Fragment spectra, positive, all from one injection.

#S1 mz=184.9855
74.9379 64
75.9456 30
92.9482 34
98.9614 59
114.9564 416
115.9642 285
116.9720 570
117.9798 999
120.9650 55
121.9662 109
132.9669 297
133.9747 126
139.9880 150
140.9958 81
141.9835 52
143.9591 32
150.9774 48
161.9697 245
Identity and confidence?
Reads as inorganic or metal-containing ion. Estimated probability 0.80. It comes off at 6.5 min.

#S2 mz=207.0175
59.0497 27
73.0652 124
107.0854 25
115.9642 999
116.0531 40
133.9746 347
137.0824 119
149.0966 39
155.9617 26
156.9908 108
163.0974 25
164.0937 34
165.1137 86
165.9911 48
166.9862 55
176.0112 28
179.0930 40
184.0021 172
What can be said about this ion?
Reads as inorganic or metal-containing ion. This scan alone may not settle the call. Estimated probability 0.78. It comes off at 6.5 min.

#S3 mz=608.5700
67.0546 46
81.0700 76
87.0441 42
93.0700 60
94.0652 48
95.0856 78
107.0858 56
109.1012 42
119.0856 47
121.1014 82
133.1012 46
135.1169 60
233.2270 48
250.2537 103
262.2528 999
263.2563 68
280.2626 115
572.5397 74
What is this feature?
Tentative formulas, best first: C37H74N3O3+ (score 0.64, explains 91%). If right, neutral C37H73N3O3, [M+H]+. Under C37H74N3O3+: main product ions: 280.2626 C18H34NO+, 262.2528 C18H32N+, 250.2537 C17H32N+, 233.2270 C17H29+, 135.1169 C10H15+, 119.0856 C9H11+, 109.1012 C8H13+, 107.0858 C8H11+, 95.0856 C7H11+, 94.0652 C6H8N+, 93.0700 C7H9+, 87.0441 C4H7O2+, 81.0700 C6H9+, 67.0546 C5H7+. It comes off at 6.5 min.

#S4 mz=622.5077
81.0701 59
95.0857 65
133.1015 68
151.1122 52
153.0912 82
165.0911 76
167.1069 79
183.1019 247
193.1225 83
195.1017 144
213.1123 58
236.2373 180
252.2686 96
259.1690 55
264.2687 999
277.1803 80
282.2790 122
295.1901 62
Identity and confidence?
Best ion formula, uncertain: C37H68NO6+. This ion alone may not settle the call. Estimated probability 0.62. It comes off at 6.5 min.
Fragment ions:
- 295.1901 C17H27O4+
- 282.2790 C18H36NO+
- 277.1803 C17H25O3+
- 264.2687 C18H34N+
- 259.1690 C17H23O2+
- 252.2686 C17H34N+
- 236.2373 C16H30N+
- 213.1123 C11H17O4+
- 195.1017 C11H15O3+
- 193.1225 C12H17O2+
- 183.1019 C10H15O3+
- 167.1069 C10H15O2+
- 165.0911 C10H13O2+
- 153.0912 C9H13O2+
- 151.1122 C10H15O+
- 95.0857 C7H11+
- 81.0701 C6H9+

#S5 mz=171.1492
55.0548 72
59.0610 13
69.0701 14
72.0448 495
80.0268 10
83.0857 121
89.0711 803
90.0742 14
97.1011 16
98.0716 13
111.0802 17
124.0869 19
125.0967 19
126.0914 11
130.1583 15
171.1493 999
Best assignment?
Likely formula C9H18N2O ([M+H]+, ion C9H19N2O+). Estimated probability 0.89. It comes off at 6.5 min.
Fragment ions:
- 171.1493 C9H19N2O+ (precursor)
- 89.0711 C3H9N2O+ (loss of C6H10)
- 83.0857 C6H11+ (loss of C3H8N2O)
- 72.0448 C3H6NO+ (loss of C6H13N)
- 55.0548 C4H7+
Structure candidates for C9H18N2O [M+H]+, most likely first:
- 3-Cyclohexyl-1,1-dimethylurea, CN(C)C(=O)NC1CCCCC1, p=0.28
- other, p=0.72

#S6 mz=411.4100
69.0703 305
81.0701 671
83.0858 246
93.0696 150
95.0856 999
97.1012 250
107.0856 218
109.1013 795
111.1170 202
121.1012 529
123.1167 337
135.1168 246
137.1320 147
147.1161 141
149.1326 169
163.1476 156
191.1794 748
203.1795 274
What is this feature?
Small ions: 163.1476 C12H19+, 149.1326 C11H17+, 147.1161 C11H15+, 137.1320 C10H17+, 135.1168 C10H15+, 123.1167 C9H15+, 111.1170 C8H15+, 109.1013 C8H13+, 107.0856 C8H11+, 97.1012 C7H13+, 95.0856 C7H11+, 93.0696 C7H9+, 83.0858 C6H11+, 81.0701 C6H9+, 69.0703 C5H9+. It comes off at 6.6 min.

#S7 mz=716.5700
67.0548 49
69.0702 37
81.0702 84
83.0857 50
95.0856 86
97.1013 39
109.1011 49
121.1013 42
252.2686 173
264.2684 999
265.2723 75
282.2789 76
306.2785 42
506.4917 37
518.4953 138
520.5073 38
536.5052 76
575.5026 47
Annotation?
Probably HexCer 34:1;O3, C40H77NO9, as [M+H]+. Estimated probability 0.72. It comes off at 6.6 min.
Fragment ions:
- 575.5026 C37H67O4+
- 536.5052 C34H66NO3+
- 518.4953 C34H64NO2+
- 306.2785 C20H36NO+
- 282.2789 C18H36NO+
- 264.2684 C18H34N+
- 252.2686 C17H34N+
- 109.1011 C8H13+
- 95.0856 C7H11+
- 83.0857 C6H11+
- 81.0702 C6H9+
- 67.0548 C5H7+

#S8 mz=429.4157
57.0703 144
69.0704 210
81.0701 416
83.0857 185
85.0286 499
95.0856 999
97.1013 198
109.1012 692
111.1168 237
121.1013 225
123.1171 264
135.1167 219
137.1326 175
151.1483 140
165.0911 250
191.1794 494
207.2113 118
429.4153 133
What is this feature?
Small ions: 151.1483 C11H19+, 137.1326 C10H17+, 135.1167 C10H15+, 123.1171 C9H15+, 111.1168 C8H15+, 109.1012 C8H13+, 97.1013 C7H13+, 95.0856 C7H11+, 85.0286 C4H5O2+, 83.0857 C6H11+, 81.0701 C6H9+, 69.0704 C5H9+, 57.0703 C4H9+. It comes off at 6.6 min.

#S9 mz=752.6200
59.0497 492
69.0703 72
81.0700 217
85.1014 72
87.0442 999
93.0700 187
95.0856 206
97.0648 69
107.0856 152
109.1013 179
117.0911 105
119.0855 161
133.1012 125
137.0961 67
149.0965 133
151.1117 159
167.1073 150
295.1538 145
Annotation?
Small ions: 149.0965 C10H13O+, 119.0855 C9H11+, 109.1013 C8H13+, 107.0856 C8H11+, 95.0856 C7H11+, 93.0700 C7H9+, 87.0442 C4H7O2+, 85.1014 C6H13+, 81.0700 C6H9+, 69.0703 C5H9+, 59.0497 C3H7O+. Tentative formulas, best first: C48H82NO5+ (score 0.44, explains 100%). It comes off at 6.6 min.

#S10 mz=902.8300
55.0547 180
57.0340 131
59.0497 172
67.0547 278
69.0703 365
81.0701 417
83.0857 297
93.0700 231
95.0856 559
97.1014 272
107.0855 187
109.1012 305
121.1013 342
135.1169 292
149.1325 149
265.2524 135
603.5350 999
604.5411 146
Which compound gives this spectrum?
Small ions: 149.1325 C11H17+, 135.1169 C10H15+, 109.1012 C8H13+, 107.0855 C8H11+, 97.1014 C7H13+, 95.0856 C7H11+, 93.0700 C7H9+, 83.0857 C6H11+, 81.0701 C6H9+, 69.0703 C5H9+, 67.0547 C5H7+, 59.0497 C3H7O+, 57.0340 C3H5O+, 55.0547 C4H7+. It comes off at 6.6 min.

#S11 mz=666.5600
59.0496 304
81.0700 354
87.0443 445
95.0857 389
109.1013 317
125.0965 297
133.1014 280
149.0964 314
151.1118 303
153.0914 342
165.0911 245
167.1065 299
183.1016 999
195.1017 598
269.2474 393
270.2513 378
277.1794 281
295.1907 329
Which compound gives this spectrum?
Small ions: 149.0964 C10H13O+, 125.0965 C8H13O+, 109.1013 C8H13+, 95.0857 C7H11+, 87.0443 C4H7O2+, 81.0700 C6H9+, 59.0496 C3H7O+. It comes off at 6.6 min.

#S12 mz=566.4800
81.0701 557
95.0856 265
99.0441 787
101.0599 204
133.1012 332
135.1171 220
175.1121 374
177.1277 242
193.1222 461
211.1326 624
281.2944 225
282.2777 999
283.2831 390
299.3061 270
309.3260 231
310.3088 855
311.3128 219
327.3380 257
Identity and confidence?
Small ions: 135.1171 C10H15+, 95.0856 C7H11+, 81.0701 C6H9+. It comes off at 6.6 min.

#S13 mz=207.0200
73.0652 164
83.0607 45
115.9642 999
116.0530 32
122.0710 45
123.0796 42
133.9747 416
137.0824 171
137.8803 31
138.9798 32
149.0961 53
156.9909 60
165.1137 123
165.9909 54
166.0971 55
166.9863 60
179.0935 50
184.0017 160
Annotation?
Unknown. It comes off at 6.7 min.

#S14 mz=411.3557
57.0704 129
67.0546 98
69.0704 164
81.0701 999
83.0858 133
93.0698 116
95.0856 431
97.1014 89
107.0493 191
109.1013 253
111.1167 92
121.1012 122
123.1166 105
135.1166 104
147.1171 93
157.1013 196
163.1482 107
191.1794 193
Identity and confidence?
Small ions: 163.1482 C12H19+, 157.1013 C12H13+, 147.1171 C11H15+, 135.1166 C10H15+, 123.1166 C9H15+, 111.1167 C8H15+, 109.1013 C8H13+, 97.1014 C7H13+, 95.0856 C7H11+, 93.0698 C7H9+, 83.0858 C6H11+, 81.0701 C6H9+, 69.0704 C5H9+, 67.0546 C5H7+, 57.0704 C4H9+. Tentative formulas, best first: C24H47N2O3+ (score 0.29, explains 100%). It comes off at 6.7 min.

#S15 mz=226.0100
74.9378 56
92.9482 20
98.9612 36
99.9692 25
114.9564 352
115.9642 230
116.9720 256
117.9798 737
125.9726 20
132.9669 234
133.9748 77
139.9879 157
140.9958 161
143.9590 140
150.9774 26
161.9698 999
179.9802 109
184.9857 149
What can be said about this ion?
Reads as inorganic or metal-containing ion. Estimated probability 0.80. It comes off at 6.7 min.

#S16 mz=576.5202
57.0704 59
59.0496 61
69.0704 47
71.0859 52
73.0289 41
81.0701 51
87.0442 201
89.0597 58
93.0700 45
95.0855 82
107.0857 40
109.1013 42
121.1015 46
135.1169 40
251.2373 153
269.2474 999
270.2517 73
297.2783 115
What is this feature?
Tentative formulas, best first: C33H70NO6+ (score 0.83, explains 95%). If right, neutral C33H66O6, [M+NH4]+. Under C33H70NO6+: main product ions: 297.2783 C19H37O2+, 269.2474 C17H33O2+, 251.2373 C17H31O+, 135.1169 C10H15+, 109.1013 C8H13+, 95.0855 C7H11+, 93.0700 C7H9+, 87.0442 C4H7O2+, 81.0701 C6H9+, 73.0289 C3H5O2+, 71.0859 C5H11+, 69.0704 C5H9+, 59.0496 C3H7O+, 57.0704 C4H9+. It comes off at 6.7 min.

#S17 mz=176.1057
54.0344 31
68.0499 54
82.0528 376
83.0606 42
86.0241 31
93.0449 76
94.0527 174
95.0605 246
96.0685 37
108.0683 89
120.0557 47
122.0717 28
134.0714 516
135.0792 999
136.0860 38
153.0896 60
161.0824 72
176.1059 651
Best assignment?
Best ion formula, uncertain: C9H15NNaO+. This ion alone may not settle the call. It comes off at 6.7 min.

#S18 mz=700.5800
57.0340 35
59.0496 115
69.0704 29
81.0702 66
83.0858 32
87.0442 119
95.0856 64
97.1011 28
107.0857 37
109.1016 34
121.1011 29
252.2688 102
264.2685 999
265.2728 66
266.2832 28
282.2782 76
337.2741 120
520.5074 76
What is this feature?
Small ions: 95.0856 C7H11+, 87.0442 C4H7O2+, 81.0702 C6H9+, 59.0496 C3H7O+. It comes off at 6.7 min.

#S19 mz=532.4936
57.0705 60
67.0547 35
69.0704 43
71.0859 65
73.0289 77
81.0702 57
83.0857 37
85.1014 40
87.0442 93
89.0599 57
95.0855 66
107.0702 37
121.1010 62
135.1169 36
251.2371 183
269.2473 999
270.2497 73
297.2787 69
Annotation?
Best ion formula, uncertain: C31H66NO5+. This ion alone may not settle the call. Estimated probability 0.65. It comes off at 6.7 min.
Fragment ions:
- 269.2473 C17H33O2+
- 251.2371 C17H31O+
- 95.0855 C7H11+
- 87.0442 C4H7O2+
- 85.1014 C6H13+
- 81.0702 C6H9+
- 73.0289 C3H5O2+
- 71.0859 C5H11+
- 69.0704 C5H9+
- 57.0705 C4H9+

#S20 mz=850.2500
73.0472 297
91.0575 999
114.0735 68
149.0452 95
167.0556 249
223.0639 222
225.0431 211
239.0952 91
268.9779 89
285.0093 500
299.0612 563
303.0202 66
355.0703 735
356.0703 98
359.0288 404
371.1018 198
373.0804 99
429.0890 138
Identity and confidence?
Reads as siloxane background ion. Estimated probability 0.95. It comes off at 6.8 min.

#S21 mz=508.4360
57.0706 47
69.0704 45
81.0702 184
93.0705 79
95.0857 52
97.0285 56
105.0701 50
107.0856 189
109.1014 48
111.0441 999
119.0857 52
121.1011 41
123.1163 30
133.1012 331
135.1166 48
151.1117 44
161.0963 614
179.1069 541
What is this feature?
Likely formula C31H54O4 ([M+NH4]+, ion C31H58NO4+). Estimated probability 0.84. It comes off at 6.8 min.
Fragment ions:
- 179.1069 C11H15O2+
- 161.0963 C11H13O+
- 151.1117 C10H15O+
- 135.1166 C10H15+
- 119.0857 C9H11+
- 111.0441 C6H7O2+
- 109.1014 C8H13+
- 107.0856 C8H11+
- 105.0701 C8H9+
- 97.0285 C5H5O2+
- 95.0857 C7H11+
- 93.0705 C7H9+
- 81.0702 C6H9+
- 69.0704 C5H9+
- 57.0706 C4H9+

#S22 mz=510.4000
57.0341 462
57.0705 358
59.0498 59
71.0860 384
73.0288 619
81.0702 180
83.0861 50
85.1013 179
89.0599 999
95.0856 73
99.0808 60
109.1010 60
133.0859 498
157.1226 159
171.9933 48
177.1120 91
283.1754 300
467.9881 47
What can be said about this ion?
Likely formula C26H52O8 ([M+NH4]+, ion C26H56NO8+). This scan alone may not settle the call. Estimated probability 0.81. It comes off at 6.8 min.
Fragment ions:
- 283.1754 C12H27O7+
- 177.1120 C8H17O4+
- 157.1226 C9H17O2+
- 109.1010 C8H13+
- 99.0808 C6H11O+
- 95.0856 C7H11+
- 89.0599 C4H9O2+
- 85.1013 C6H13+
- 83.0861 C6H11+
- 81.0702 C6H9+
- 73.0288 C3H5O2+
- 71.0860 C5H11+
- 59.0498 C3H7O+
- 57.0705 C4H9+
- 57.0341 C3H5O+
Structure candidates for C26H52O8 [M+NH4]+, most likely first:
- CCCCCCCCCCCCCC(=O)OCCOCCOCCOCCOCCOCCO, p=0.25
- other, p=0.75

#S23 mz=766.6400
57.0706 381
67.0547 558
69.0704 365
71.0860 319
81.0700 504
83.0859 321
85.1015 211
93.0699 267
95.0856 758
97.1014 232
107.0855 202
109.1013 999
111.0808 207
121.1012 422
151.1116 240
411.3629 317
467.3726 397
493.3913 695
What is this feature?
Small ions: 111.0808 C7H11O+, 109.1013 C8H13+, 107.0855 C8H11+, 97.1014 C7H13+, 95.0856 C7H11+, 93.0699 C7H9+, 85.1015 C6H13+, 83.0859 C6H11+, 81.0700 C6H9+, 71.0860 C5H11+, 69.0704 C5H9+, 67.0547 C5H7+, 57.0706 C4H9+. It comes off at 6.8 min.

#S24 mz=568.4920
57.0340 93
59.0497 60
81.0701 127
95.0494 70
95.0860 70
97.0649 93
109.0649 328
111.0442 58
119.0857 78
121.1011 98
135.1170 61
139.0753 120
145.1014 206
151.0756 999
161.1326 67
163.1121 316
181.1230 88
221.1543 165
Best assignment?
Tentative formulas, best first: C34H66NO5+ (score 0.85, explains 100%). If right, neutral C34H62O5, [M+NH4]+. Under C34H66NO5+: assigned ions: 221.1543 C14H21O2+, 181.1230 C11H17O2+, 163.1121 C11H15O+, 161.1326 C12H17+, 151.0756 C9H11O2+, 145.1014 C11H13+, 139.0753 C8H11O2+, 135.1170 C10H15+, 119.0857 C9H11+, 111.0442 C6H7O2+, 109.0649 C7H9O+, 97.0649 C6H9O+, 95.0860 C7H11+, 95.0494 C6H7O+, 81.0701 C6H9+, 59.0497 C3H7O+, 57.0340 C3H5O+. It comes off at 6.8 min.

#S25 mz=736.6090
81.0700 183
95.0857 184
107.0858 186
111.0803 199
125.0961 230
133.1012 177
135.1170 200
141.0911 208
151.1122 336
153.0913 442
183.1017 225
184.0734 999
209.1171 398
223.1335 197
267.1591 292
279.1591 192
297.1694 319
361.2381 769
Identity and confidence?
Small ions: 151.1122 C10H15O+, 135.1170 C10H15+, 107.0858 C8H11+, 95.0857 C7H11+, 81.0700 C6H9+. It comes off at 6.8 min.

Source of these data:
Species: Homo sapiens
Acquired on: Q Exactive
Clinical group: healthy
Material: vagina
Method: C18 positive ESI, Q Exactive
Extract: ethanol-water (9:1)
Dataset: Amerindians UrbanizationGradient
